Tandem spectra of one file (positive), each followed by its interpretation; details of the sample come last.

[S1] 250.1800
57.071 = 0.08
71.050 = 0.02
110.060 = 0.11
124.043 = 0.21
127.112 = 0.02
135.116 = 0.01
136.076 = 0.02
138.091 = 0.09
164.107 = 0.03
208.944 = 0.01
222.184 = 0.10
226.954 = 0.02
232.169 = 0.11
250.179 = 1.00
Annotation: Likely formula C15H23NO2 ([M+H]+, ion C15H24NO2+). Confidence 0.87. It comes off at 39.9 min.
Annotated peaks: 250.179 = C15H24NO2+ precursor | 232.169 = C15H22NO+ loss of H2O | 222.184 = C14H24NO+ loss of CO | 164.107 = C10H14NO+ loss of C5H10O | 138.091 = C8H12NO+ | 136.076 = C8H10NO+ | 135.116 = C10H15+ | 127.112 = C8H15O+ | 110.060 = C6H8NO+ | 71.050 = C4H7O+ | 57.071 = C4H9+

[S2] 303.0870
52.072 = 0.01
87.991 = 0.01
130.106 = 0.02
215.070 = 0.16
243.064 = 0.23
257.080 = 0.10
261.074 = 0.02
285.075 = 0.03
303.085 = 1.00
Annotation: Tentatively Nanaomycin A, CC1OC(CC(=O)O)CC2=C1C(=O)c1c(O)cccc1C2=O (C16H14O6, [M+H]+). Confidence 0.56. It comes off at 39.9 min.
Annotated peaks: 303.085 = C16H15O6+ precursor | 285.075 = C16H13O5+ loss of H2O | 257.080 = C15H13O4+ loss of CH2O2 | 243.064 = C14H11O4+ loss of C2H4O2 | 215.070 = C13H11O3+ loss of C3H4O3
Candidates for C16H14O6 [M+H]+, with the chance of each: Nanaomycin A, CC1OC(CC(=O)O)CC2=C1C(=O)c1c(O)cccc1C2=O 56% | CC1OC2CC(=O)OC2C2C(=O)c3cccc(O)c3C(=O)C12 18% | other 26%

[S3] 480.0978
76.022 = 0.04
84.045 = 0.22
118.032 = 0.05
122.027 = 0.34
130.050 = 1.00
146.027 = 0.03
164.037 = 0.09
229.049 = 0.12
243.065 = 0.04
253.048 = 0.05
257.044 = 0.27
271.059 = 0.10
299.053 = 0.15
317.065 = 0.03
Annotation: Likely formula C21H21NO10S ([M+H]+, ion C21H22NO10S+). This scan alone may not settle the call. Confidence 0.80. It comes off at 39.9 min.
Annotated peaks: 271.059 = C15H11O5+ | 257.044 = C14H9O5+ | 253.048 = C15H9O4+ | 229.049 = C13H9O4+ | 164.037 = C5H10NO3S+ | 130.050 = C5H8NO3+ | 122.027 = C3H8NO2S+ | 118.032 = C4H8NOS+ | 84.045 = C4H6NO+

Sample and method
Sample origin: Streptomyces coelicolor
Instrument: Diones UltiMate 3000
Study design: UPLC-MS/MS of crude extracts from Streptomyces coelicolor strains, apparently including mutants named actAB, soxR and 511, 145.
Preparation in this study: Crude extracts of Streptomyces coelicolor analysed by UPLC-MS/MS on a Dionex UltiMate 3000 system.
Study: Streptomyces data August 2019
Repository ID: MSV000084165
